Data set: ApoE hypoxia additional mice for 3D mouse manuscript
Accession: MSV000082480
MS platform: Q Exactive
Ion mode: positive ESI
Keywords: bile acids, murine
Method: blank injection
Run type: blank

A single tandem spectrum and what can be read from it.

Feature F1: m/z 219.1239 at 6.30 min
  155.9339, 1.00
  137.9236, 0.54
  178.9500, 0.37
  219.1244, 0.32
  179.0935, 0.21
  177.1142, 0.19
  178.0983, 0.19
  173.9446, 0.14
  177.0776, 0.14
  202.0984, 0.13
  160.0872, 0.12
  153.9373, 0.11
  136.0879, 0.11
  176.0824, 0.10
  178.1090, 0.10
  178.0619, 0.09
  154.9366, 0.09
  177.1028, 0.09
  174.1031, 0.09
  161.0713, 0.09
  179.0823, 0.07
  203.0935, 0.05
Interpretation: Ion formula probably C11H15N4O+. This spectrum alone may not be enough to confirm it. Some main peaks are unassigned, so the spectrum may be mixed.
